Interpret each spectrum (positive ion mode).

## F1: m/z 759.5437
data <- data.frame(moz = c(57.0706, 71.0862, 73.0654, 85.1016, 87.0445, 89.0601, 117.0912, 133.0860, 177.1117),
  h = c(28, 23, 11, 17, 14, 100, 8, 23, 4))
[M+H]+ of C38H78O14; a weak lead is CCCCCCCCCCCCOCCOCCOCCOCCOCCOCCOCCOCCOCCOCCOCCOCCOCCO or something close to it. tR 2103 s.
Structure candidates for C38H78O14 [M+H]+, most likely first: CCCCCCCCCCCCOCCOCCOCCOCCOCCOCCOCCOCCOCCOCCOCCOCCOCCO (0.63) | other (0.37)
Peaks: 57.0706 = C4H9+ | 71.0862 = C5H11+ | 73.0654 = C4H9O+ | 85.1016 = C6H13+ | 87.0445 = C4H7O2+ | 89.0601 = C4H9O2+ | 117.0912 = C6H13O2+ | 133.0860 = C6H13O3+

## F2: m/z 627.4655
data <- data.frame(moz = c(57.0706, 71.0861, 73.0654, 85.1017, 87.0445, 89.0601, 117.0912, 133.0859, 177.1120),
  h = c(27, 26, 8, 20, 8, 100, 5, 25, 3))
[M+H]+ of C32H66O11; a weak lead is CCCCCCCCCCCCOCCOCCOCCOCCOCCOCCOCCOCCOCCOCCO or something close to it. tR 2125 s.
Structure candidates for C32H66O11 [M+H]+, most likely first: CCCCCCCCCCCCOCCOCCOCCOCCOCCOCCOCCOCCOCCOCCO (0.32) | CC(C)CC(C)CC(CC(C)C)OCCOCCOCCOCCOCCOCCOCCOCCOCCOCCO (0.05) | other (0.63)
Peaks: 57.0706 = C4H9+ | 71.0861 = C5H11+ | 73.0654 = C4H9O+ | 85.1017 = C6H13+ | 87.0445 = C4H7O2+ | 89.0601 = C4H9O2+ | 117.0912 = C6H13O2+ | 133.0859 = C6H13O3+

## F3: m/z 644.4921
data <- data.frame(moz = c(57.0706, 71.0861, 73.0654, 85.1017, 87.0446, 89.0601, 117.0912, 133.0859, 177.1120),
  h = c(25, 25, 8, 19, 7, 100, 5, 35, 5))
[M+NH4]+ of C32H66O11; a weak lead is CCCCCCCCCCCCOCCOCCOCCOCCOCCOCCOCCOCCOCCOCCO or something close to it. tR 2134 s.
Structure candidates for C32H66O11 [M+NH4]+, most likely first: CCCCCCCCCCCCOCCOCCOCCOCCOCCOCCOCCOCCOCCOCCO (0.33) | other (0.67)
Peaks: 57.0706 = C4H9+ | 71.0861 = C5H11+ | 73.0654 = C4H9O+ | 85.1017 = C6H13+ | 87.0446 = C4H7O2+ | 89.0601 = C4H9O2+ | 117.0912 = C6H13O2+ | 133.0859 = C6H13O3+ | 177.1120 = C8H17O4+

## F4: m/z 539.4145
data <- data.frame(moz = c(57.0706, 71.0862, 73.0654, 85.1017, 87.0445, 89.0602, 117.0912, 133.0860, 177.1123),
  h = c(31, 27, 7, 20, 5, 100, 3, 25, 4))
[M+H]+ of C28H58O9; a weak lead is Octaethylene glycol monododecyl ether, CCCCCCCCCCCCOCCOCCOCCOCCOCCOCCOCCOCCO or something close to it. Likely class: Organooxygen compounds. tR 2159 s.
Structure candidates for C28H58O9 [M+H]+, most likely first: Octaethylene glycol monododecyl ether, CCCCCCCCCCCCOCCOCCOCCOCCOCCOCCOCCOCCO (0.42) | other (0.58)
Peaks: 57.0706 = C4H9+ | 71.0862 = C5H11+ | 73.0654 = C4H9O+ | 85.1017 = C6H13+ | 87.0445 = C4H7O2+ | 89.0602 = C4H9O2+ | 133.0860 = C6H13O3+

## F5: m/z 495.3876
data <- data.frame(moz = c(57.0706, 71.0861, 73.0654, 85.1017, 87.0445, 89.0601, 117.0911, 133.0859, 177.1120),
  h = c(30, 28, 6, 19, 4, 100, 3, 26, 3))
[M+H]+ of C26H54O8; a weak lead is Dodecylheptaglycol, CCCCCCCCCCCCOCCOCCOCCOCCOCCOCCOCCO or something close to it. tR 2162 s.
Structure candidates for C26H54O8 [M+H]+, most likely first: Dodecylheptaglycol, CCCCCCCCCCCCOCCOCCOCCOCCOCCOCCOCCO (0.32) | other (0.68)
Peaks: 57.0706 = C4H9+ | 71.0861 = C5H11+ | 73.0654 = C4H9O+ | 85.1017 = C6H13+ | 87.0445 = C4H7O2+ | 89.0601 = C4H9O2+ | 133.0859 = C6H13O3+

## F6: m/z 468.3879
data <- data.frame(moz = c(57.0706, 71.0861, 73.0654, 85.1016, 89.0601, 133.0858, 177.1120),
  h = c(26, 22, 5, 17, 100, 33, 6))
[M+NH4]+ of C24H50O7; a weak lead is Hexaethylene glycol monododecyl ether, CCCCCCCCCCCCOCCOCCOCCOCCOCCOCCO or something close to it. Likely class: Organooxygen compounds. tR 2185 s.
Structure candidates for C24H50O7 [M+NH4]+, most likely first: Hexaethylene glycol monododecyl ether, CCCCCCCCCCCCOCCOCCOCCOCCOCCOCCO (0.34) | other (0.66)
Peaks: 57.0706 = C4H9+ | 71.0861 = C5H11+ | 73.0654 = C4H9O+ | 85.1016 = C6H13+

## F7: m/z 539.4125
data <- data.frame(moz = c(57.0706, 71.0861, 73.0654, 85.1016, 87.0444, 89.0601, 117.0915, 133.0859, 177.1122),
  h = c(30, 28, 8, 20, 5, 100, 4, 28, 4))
[M+H]+ of C28H58O9; a weak lead is Octaethylene glycol monododecyl ether, CCCCCCCCCCCCOCCOCCOCCOCCOCCOCCOCCOCCO or something close to it. Likely class: Organooxygen compounds. tR 2185 s.
Structure candidates for C28H58O9 [M+H]+, most likely first: Octaethylene glycol monododecyl ether, CCCCCCCCCCCCOCCOCCOCCOCCOCCOCCOCCOCCO (0.42) | other (0.58)
Peaks: 57.0706 = C4H9+ | 71.0861 = C5H11+ | 73.0654 = C4H9O+ | 85.1016 = C6H13+ | 87.0444 = C4H7O2+ | 89.0601 = C4H9O2+ | 133.0859 = C6H13O3+

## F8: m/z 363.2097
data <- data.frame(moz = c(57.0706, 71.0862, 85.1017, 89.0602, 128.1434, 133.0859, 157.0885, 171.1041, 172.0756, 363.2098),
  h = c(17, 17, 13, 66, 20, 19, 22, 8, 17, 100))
[M+H]+ of C20H30N2O2S; a weak lead is N,N-dibutyl-5-(dimethylamino)naphthalene-1-sulfonamide, CCCCN(CCCC)S(=O)(=O)c1cccc2c(N(C)C)cccc12 or something close to it. tR 2200 s.
Structure candidates for C20H30N2O2S [M+H]+, most likely first: N,N-dibutyl-5-(dimethylamino)naphthalene-1-sulfonamide, CCCCN(CCCC)S(=O)(=O)c1cccc2c(N(C)C)cccc12 (0.30) | 5-(dimethylamino)-N-octylnaphthalene-1-sulfonamide, CCCCCCCCNS(=O)(=O)c1cccc2c(N(C)C)cccc12 (0.18) | other (0.52)
Peaks: 57.0706 = C4H9+ | 71.0862 = C5H11+ | 85.1017 = C6H13+ | 128.1434 = C8H18N+ | 157.0885 = C11H11N+• | 172.0756 = C11H10NO+ | 363.2098 = C20H31N2O2S+ precursor

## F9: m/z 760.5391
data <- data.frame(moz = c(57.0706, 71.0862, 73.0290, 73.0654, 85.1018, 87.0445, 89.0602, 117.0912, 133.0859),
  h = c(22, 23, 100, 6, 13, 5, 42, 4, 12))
Small ions: 89.0602 C4H9O2+, 85.1018 C6H13+, 73.0654 C4H9O+, 73.0290 C3H5O2+, 71.0862 C5H11+, 57.0706 C4H9+. No confident formula. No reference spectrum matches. tR 2251 s.

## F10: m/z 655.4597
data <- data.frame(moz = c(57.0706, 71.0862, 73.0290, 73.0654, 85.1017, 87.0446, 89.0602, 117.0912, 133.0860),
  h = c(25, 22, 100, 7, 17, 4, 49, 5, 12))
Small ions: 89.0602 C4H9O2+, 85.1017 C6H13+, 73.0654 C4H9O+, 73.0290 C3H5O2+, 71.0862 C5H11+, 57.0706 C4H9+. Candidate ion formulas, none certain: C33H67O12+ (score 0.47, explains 97%). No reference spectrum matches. tR 2285 s.

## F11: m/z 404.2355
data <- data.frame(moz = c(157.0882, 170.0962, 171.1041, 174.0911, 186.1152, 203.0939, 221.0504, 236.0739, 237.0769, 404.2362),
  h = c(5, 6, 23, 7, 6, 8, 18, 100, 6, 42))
C22H34N3O2S+; most likely C22H33N3O2S as [M+H]+. No structure assigned. tR 2295 s.
Structure candidates for C22H33N3O2S [M+H]+, most likely first: CCCCCCCCCC=NNS(=O)(=O)c1cccc2c(N(C)C)cccc12 (in silico) (0.16) | other (0.84)
Peaks: 170.0962 = C12H12N+ | 221.0504 = C11H11NO2S+• | 236.0739 = C12H14NO2S+ | 404.2362 = C22H34N3O2S+ precursor

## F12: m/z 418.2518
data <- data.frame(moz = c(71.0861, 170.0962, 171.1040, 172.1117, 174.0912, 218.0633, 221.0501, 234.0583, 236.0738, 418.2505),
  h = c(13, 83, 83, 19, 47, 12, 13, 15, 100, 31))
C23H36N3O2S+; most likely C23H35N3O2S as [M+H]+. No structure assigned. Likely class: Naphthalenes. tR 2307 s.
Peaks: 71.0861 = C5H11+ | 170.0962 = C12H12N+ | 218.0633 = C12H12NOS+ | 234.0583 = C12H12NO2S+ | 418.2505 = C23H36N3O2S+ precursor

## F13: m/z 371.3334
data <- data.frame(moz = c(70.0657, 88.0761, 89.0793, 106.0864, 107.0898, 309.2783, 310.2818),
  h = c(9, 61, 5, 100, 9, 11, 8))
Likely the lipid FA 18:1 amide of diethanolamine (C22H43NO3, [M+H]+). What was isolated is the M+1 isotope of that ion. tR 2313 s.

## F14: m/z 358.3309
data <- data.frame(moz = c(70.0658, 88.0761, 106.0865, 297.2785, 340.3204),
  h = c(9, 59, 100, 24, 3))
[M+H]+ of C21H43NO3; probably N,N-bis(2-hydroxyethyl)heptadecanamide, CCCCCCCCCCCCCCCCC(=O)N(CCO)CCO or a near isomer. Likely class: Fatty Acyls. tR 2336 s.
Structure candidates for C21H43NO3 [M+H]+, most likely first: N,N-bis(2-hydroxyethyl)heptadecanamide, CCCCCCCCCCCCCCCCC(=O)N(CCO)CCO (0.75) | other (0.25)
Peaks: 70.0658 = C4H8N+ | 88.0761 = C4H10NO+ | 106.0865 = C4H12NO2+

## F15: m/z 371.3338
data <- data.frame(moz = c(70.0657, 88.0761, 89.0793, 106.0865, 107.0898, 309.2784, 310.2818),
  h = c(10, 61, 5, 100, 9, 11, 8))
Likely the lipid FA 18:1 amide of diethanolamine (C22H43NO3, [M+H]+). What was isolated is the M+1 isotope of that ion. tR 2343 s.

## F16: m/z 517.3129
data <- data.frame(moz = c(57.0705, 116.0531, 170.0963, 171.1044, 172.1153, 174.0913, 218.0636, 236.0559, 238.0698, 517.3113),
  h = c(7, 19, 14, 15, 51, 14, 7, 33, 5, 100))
Small ions: 57.0705 C4H9+. No confident formula. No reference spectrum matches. tR 2362 s.

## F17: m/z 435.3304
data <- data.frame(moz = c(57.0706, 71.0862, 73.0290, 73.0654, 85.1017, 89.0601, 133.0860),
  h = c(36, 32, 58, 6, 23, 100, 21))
C23H47O7+; most likely C23H46O7 as [M+H]+. No structure assigned. tR 2376 s.
Structure candidates, most likely first: CCCCCCCCCOCCOCCOCCOCCOCCOCCOCCO as [M+H-H2O]+ (0.19) | CCCCCCCCCCOCCOCCOCCOCCOCCC(=O)OCC as [M+H]+ (0.06) | CCCCCCCCCC=COCCOCCOCCOCCOCCOCCO as [M+H]+ (0.04) | other (0.71)
Peaks: 57.0706 = C4H9+ | 71.0862 = C5H11+ | 73.0290 = C3H5O2+ | 73.0654 = C4H9O+ | 85.1017 = C6H13+ | 89.0601 = C4H9O2+ | 133.0860 = C6H13O3+

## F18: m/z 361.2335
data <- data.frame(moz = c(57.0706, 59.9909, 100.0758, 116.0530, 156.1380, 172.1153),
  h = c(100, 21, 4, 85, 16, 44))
Ion formula probably C18H37N2OS2+. tR 2382 s.
Peaks: 57.0706 = C4H9+ | 59.9909 = CH2NS+ | 100.0758 = C5H10NO+ | 116.0530 = C5H10NS+ | 156.1380 = C9H18NO+ | 172.1153 = C9H18NS+

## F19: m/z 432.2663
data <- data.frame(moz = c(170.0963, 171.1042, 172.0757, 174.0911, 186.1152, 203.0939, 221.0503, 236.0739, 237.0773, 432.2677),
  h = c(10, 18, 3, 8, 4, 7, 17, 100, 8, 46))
C24H38N3O2S+; most likely C24H37N3O2S as [M+H]+. No structure assigned. tR 2408 s.
Structure candidates for C24H37N3O2S [M+H]+, most likely first: CCCCCCCCCCCC=NNS(=O)(=O)c1cccc2c(N(C)C)cccc12 (in silico) (0.19) | other (0.81)
Peaks: 170.0963 = C12H12N+ | 221.0503 = C11H11NO2S+• | 236.0739 = C12H14NO2S+ | 432.2677 = C24H38N3O2S+ precursor

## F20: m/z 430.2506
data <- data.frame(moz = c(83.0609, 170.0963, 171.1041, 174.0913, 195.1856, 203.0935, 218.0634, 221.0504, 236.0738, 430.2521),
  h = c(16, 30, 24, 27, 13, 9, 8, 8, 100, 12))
Ion formula probably C24H36N3O2S+. tR 2418 s.
Peaks: 83.0609 = C4H7N2+ | 170.0963 = C12H12N+ | 195.1856 = C12H23N2+ | 218.0634 = C12H12NOS+ | 430.2521 = C24H36N3O2S+ precursor

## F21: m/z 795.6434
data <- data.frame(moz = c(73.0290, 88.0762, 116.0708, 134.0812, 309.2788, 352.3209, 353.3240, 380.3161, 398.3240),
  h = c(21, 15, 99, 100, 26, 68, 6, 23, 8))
C46H87N2O8+; most likely C23H43NO4 as [2M+H]+. No structure assigned. Another ion of the same compound would help confirm this. tR 2421 s.
Peaks: 73.0290 = C3H5O2+ | 88.0762 = C4H10NO+ | 116.0708 = C5H10NO2+ | 134.0812 = C5H12NO3+ | 309.2788 = C20H37O2+ | 380.3161 = C23H42NO3+

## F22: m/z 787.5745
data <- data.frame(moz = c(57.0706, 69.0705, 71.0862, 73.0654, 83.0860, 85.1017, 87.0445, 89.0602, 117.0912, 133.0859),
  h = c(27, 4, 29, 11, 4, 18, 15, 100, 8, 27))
[M+H]+ of C40H82O14; a weak lead is CCCCCCCCCCCCCCOCCOCCOCCOCCOCCOCCOCCOCCOCCOCCOCCOCCOCCO or something close to it. Likely class: Organooxygen compounds. tR 2443 s.
Structure candidates for C40H82O14 [M+H]+, most likely first: CCCCCCCCCCCCCCOCCOCCOCCOCCOCCOCCOCCOCCOCCOCCOCCOCCOCCO (0.41) | other (0.59)
Peaks: 57.0706 = C4H9+ | 69.0705 = C5H9+ | 71.0862 = C5H11+ | 73.0654 = C4H9O+ | 85.1017 = C6H13+ | 87.0445 = C4H7O2+ | 89.0602 = C4H9O2+ | 117.0912 = C6H13O2+ | 133.0859 = C6H13O3+

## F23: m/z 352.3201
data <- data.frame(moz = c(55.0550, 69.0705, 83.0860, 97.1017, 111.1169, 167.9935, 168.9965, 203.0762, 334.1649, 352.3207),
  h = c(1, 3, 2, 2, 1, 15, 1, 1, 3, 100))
Ion formula probably C22H42NO2+. tR 2446 s.

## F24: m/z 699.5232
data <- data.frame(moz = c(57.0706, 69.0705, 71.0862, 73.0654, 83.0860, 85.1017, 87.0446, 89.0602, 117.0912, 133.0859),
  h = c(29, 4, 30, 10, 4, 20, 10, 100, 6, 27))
[M+H]+ of C36H74O12; a weak lead is CCCCCCCCCCCCCCOCCOCCOCCOCCOCCOCCOCCOCCOCCOCCOCCO or something close to it. tR 2456 s.
Structure candidates for C36H74O12 [M+H]+, most likely first: CCCCCCCCCCCCCCOCCOCCOCCOCCOCCOCCOCCOCCOCCOCCOCCO (0.54) | CCCCCCCCCCCCOCCCCOCCOCCOCCOCCOCCOCCOCCOCCOCCOCCO (0.04) | other (0.42)
Peaks: 57.0706 = C4H9+ | 69.0705 = C5H9+ | 71.0862 = C5H11+ | 73.0654 = C4H9O+ | 85.1017 = C6H13+ | 87.0446 = C4H7O2+ | 89.0602 = C4H9O2+ | 117.0912 = C6H13O2+ | 133.0859 = C6H13O3+

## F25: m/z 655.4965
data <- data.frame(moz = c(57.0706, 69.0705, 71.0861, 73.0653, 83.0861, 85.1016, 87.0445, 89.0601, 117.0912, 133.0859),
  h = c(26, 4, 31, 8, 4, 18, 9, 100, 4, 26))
[M+H]+ of C34H70O11; a weak lead is CCCCCCCCCCCCCCOCCOCCOCCOCCOCCOCCOCCOCCOCCOCCO or something close to it. Likely class: Organooxygen compounds. tR 2466 s.
Structure candidates for C34H70O11 [M+H]+, most likely first: CCCCCCCCCCCCCCOCCOCCOCCOCCOCCOCCOCCOCCOCCOCCO (0.68) | other (0.32)
Peaks: 57.0706 = C4H9+ | 69.0705 = C5H9+ | 71.0861 = C5H11+ | 73.0653 = C4H9O+ | 85.1016 = C6H13+ | 87.0445 = C4H7O2+ | 89.0601 = C4H9O2+ | 117.0912 = C6H13O2+ | 133.0859 = C6H13O3+

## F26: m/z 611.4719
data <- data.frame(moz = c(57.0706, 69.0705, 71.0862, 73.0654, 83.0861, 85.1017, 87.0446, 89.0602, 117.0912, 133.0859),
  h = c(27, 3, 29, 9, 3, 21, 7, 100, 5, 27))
[M+H]+ of C32H66O10; a weak lead is CCCCCCCCCCCCCCOCCOCCOCCOCCOCCOCCOCCOCCOCCO or something close to it. tR 2484 s.
Structure candidates for C32H66O10 [M+H]+, most likely first: CCCCCCCCCCCCCCOCCOCCOCCOCCOCCOCCOCCOCCOCCO (0.56) | other (0.44)
Peaks: 57.0706 = C4H9+ | 71.0862 = C5H11+ | 73.0654 = C4H9O+ | 85.1017 = C6H13+ | 87.0446 = C4H7O2+ | 89.0602 = C4H9O2+ | 117.0912 = C6H13O2+ | 133.0859 = C6H13O3+

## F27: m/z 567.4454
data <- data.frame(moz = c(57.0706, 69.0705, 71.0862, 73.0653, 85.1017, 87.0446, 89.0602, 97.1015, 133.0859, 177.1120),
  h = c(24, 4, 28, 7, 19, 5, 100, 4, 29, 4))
[M+H]+ of C30H62O9; a weak lead is CCCCCCCCCCCCCCOCCOCCOCCOCCOCCOCCOCCOCCO or something close to it. tR 2484 s.
Structure candidates for C30H62O9 [M+H]+, most likely first: CCCCCCCCCCCCCCOCCOCCOCCOCCOCCOCCOCCOCCO (0.52) | other (0.48)
Peaks: 57.0706 = C4H9+ | 71.0862 = C5H11+ | 73.0653 = C4H9O+ | 85.1017 = C6H13+ | 87.0446 = C4H7O2+ | 89.0602 = C4H9O2+ | 97.1015 = C7H13+ | 133.0859 = C6H13O3+ | 177.1120 = C8H17O4+

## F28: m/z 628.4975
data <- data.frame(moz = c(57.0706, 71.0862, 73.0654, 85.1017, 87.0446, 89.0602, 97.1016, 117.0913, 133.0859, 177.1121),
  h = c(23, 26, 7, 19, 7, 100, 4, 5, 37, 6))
C32H70NO10+; most likely C32H66O10 as [M+NH4]+. No structure assigned. tR 2485 s.
Structure candidates for C32H66O10 [M+NH4]+, most likely first: CCCCCCCCCCCCCCOCCOCCOCCOCCOCCOCCOCCOCCOCCO (0.30) | other (0.70)
Peaks: 57.0706 = C4H9+ | 71.0862 = C5H11+ | 73.0654 = C4H9O+ | 85.1017 = C6H13+ | 87.0446 = C4H7O2+ | 89.0602 = C4H9O2+ | 117.0913 = C6H13O2+ | 133.0859 = C6H13O3+ | 177.1121 = C8H17O4+

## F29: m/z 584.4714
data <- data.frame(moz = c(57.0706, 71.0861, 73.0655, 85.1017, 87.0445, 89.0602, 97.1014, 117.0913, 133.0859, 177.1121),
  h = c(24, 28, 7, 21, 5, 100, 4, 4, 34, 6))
[M+NH4]+ of C30H62O9; a weak lead is CCCCCCCCCCCCCCOCCOCCOCCOCCOCCOCCOCCOCCO or something close to it. tR 2494 s.
Structure candidates for C30H62O9 [M+NH4]+, most likely first: CCCCCCCCCCCCCCOCCOCCOCCOCCOCCOCCOCCOCCO (0.36) | other (0.64)
Peaks: 57.0706 = C4H9+ | 71.0861 = C5H11+ | 73.0655 = C4H9O+ | 85.1017 = C6H13+ | 87.0445 = C4H7O2+ | 89.0602 = C4H9O2+ | 133.0859 = C6H13O3+ | 177.1121 = C8H17O4+

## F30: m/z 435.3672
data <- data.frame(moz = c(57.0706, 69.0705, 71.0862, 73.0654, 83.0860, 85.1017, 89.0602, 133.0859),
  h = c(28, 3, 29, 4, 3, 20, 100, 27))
[M+H]+ of C24H50O6; a weak lead is CCCCCCCCCCCCCCOCCOCCOCCOCCOCCO or something close to it. tR 2516 s.
Structure candidates for C24H50O6 [M+H]+, most likely first: CCCCCCCCCCCCCCOCCOCCOCCOCCOCCO (0.54) | other (0.46)
Peaks: 57.0706 = C4H9+ | 71.0862 = C5H11+ | 73.0654 = C4H9O+ | 85.1017 = C6H13+

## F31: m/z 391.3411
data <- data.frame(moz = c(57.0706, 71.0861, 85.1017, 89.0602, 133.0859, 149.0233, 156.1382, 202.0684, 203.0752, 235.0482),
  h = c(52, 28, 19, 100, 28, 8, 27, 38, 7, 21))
[M+H]+ of C22H46O5; a weak lead is 2-[2-[2-(2-tetradecoxyethoxy)ethoxy]ethoxy]ethanol, CCCCCCCCCCCCCCOCCOCCOCCOCCO or something close to it. tR 2533 s.
Structure candidates for C22H46O5 [M+H]+, most likely first: 2-[2-[2-(2-tetradecoxyethoxy)ethoxy]ethoxy]ethanol, CCCCCCCCCCCCCCOCCOCCOCCOCCO (0.51) | other (0.49)
Peaks: 57.0706 = C4H9+ | 71.0861 = C5H11+ | 85.1017 = C6H13+

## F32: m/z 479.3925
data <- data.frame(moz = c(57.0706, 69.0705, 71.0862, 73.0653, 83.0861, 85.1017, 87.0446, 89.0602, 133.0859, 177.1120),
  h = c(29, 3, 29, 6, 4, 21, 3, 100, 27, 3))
[M+H]+ of C26H54O7; a weak lead is 3,6,9,12,15,18-Hexaoxadotriacontan-1-ol, CCCCCCCCCCCCCCOCCOCCOCCOCCOCCOCCO or something close to it. tR 2544 s.
Structure candidates for C26H54O7 [M+H]+, most likely first: 3,6,9,12,15,18-Hexaoxadotriacontan-1-ol, CCCCCCCCCCCCCCOCCOCCOCCOCCOCCOCCO (0.67) | other (0.33)
Peaks: 57.0706 = C4H9+ | 71.0862 = C5H11+ | 73.0653 = C4H9O+ | 83.0861 = C6H11+ | 85.1017 = C6H13+

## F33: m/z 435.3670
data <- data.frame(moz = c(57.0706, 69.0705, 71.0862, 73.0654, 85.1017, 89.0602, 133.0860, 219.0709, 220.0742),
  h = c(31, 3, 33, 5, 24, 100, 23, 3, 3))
[M+H]+ of C24H50O6; a weak lead is CCCCCCCCCCCCCCOCCOCCOCCOCCOCCO or something close to it. tR 2545 s.
Structure candidates for C24H50O6 [M+H]+, most likely first: CCCCCCCCCCCCCCOCCOCCOCCOCCOCCO (0.53) | other (0.47)
Peaks: 57.0706 = C4H9+ | 71.0862 = C5H11+ | 73.0654 = C4H9O+ | 85.1017 = C6H13+

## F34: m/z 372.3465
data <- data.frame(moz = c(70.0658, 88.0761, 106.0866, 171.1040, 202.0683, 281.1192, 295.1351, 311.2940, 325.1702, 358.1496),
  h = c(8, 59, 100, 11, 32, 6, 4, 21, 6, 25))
[M+H]+ of C22H45NO3; a weak lead is N,N-bis(2-hydroxyethyl)octadecanamide, CCCCCCCCCCCCCCCCCC(=O)N(CCO)CCO or something close to it. tR 2548 s.
Structure candidates for C22H45NO3 [M+H]+, most likely first: N,N-bis(2-hydroxyethyl)octadecanamide, CCCCCCCCCCCCCCCCCC(=O)N(CCO)CCO (0.69) | other (0.31)
Peaks: 70.0658 = C4H8N+ | 88.0761 = C4H10NO+ | 106.0866 = C4H12NO2+

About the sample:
Source given for the study: environmental samples
Method: carbonyl derivatization
Material: fracking fluid
Project: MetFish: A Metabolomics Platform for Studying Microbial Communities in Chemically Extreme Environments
